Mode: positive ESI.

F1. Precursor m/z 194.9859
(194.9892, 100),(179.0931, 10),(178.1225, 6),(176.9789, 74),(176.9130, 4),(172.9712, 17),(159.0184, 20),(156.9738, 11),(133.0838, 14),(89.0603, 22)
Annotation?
Reads as inorganic or metal-containing ion. A better scan would help confirm this. Estimated probability 0.75. RT = 269 s

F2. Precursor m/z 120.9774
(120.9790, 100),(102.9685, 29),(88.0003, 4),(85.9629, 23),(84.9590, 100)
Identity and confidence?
Reads as inorganic or metal-containing ion. Estimated probability 0.80. RT = 270 s

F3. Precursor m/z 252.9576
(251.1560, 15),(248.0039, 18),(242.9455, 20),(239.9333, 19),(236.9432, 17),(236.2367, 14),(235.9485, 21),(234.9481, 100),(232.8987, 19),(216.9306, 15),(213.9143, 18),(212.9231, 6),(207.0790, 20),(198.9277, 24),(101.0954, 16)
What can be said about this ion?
Reads as inorganic or metal-containing ion. A better scan would help confirm this. Estimated probability 0.51. RT = 271 s

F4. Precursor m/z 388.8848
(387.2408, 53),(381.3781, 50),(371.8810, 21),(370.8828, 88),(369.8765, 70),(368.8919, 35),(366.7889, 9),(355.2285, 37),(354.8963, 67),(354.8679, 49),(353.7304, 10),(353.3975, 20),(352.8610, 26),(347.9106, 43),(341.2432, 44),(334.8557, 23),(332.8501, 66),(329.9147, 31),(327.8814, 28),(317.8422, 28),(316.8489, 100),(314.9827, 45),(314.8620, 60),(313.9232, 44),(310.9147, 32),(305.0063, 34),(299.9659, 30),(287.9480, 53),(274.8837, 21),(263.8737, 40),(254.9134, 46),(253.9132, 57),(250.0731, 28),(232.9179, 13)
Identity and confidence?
Neutral losses: H2S to 354.8963, 2 H2O to 352.8610, 3 H2O to 334.8557. No confident formula. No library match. RT = 273 s

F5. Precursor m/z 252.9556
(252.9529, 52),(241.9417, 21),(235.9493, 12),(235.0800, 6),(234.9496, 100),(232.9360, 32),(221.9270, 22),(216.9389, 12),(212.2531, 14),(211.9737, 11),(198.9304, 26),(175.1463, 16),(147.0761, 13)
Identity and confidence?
Reads as inorganic or metal-containing ion. A better scan would help confirm this. Estimated probability 0.72. RT = 282 s

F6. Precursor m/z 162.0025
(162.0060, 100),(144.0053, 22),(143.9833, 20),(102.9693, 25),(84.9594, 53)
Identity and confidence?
Reads as inorganic or metal-containing ion. Estimated probability 0.80. RT = 283 s

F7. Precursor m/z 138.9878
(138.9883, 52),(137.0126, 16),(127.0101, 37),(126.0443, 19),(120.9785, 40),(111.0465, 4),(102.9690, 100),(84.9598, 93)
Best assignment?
Reads as inorganic or metal-containing ion. A better scan would help confirm this. Estimated probability 0.72. RT = 288 s

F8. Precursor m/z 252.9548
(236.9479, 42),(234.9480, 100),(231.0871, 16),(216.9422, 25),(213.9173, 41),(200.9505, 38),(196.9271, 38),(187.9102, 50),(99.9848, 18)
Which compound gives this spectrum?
Reads as inorganic or metal-containing ion. A better scan would help confirm this. Estimated probability 0.73. RT = 289 s

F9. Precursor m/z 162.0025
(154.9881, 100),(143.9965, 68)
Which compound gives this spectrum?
Reads as inorganic or metal-containing ion. A better scan would help confirm this. Estimated probability 0.71. RT = 302 s

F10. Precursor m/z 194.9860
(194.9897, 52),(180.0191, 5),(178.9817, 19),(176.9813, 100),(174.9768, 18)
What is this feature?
Reads as inorganic or metal-containing ion. A better scan would help confirm this. Estimated probability 0.76. RT = 303 s

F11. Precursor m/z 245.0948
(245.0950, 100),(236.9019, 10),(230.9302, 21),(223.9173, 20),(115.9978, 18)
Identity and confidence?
Ion formula probably C18H13O+. Possibly formed in the source. RT = 341 s

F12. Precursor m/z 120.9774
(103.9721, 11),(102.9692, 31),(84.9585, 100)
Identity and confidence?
Reads as inorganic or metal-containing ion. A better scan would help confirm this. Estimated probability 0.75. RT = 342 s

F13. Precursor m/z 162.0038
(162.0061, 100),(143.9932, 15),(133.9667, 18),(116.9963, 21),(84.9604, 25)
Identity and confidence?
Reads as inorganic or metal-containing ion. A better scan would help confirm this. Estimated probability 0.73. RT = 343 s

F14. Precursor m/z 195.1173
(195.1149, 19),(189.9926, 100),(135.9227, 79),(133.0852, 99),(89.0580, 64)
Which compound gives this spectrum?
Ion formula probably C15H15+. Possibly formed in the source. RT = 403 s

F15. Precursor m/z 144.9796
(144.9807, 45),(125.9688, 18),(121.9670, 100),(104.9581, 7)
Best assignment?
Reads as inorganic or metal-containing ion. A better scan would help confirm this. Estimated probability 0.77. RT = 519 s

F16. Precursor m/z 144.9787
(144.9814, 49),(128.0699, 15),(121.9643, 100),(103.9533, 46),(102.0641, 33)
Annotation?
Reads as inorganic or metal-containing ion. A better scan would help confirm this. Estimated probability 0.71. RT = 533 s

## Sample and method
Instrument: maXis
Preparation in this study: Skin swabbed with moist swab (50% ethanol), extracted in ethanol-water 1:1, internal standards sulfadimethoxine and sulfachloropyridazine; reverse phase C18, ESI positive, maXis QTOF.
Run type: pooled QC
Method: C18 reverse phase, ESI positive, maXis
Data set: Shiseido skin samples
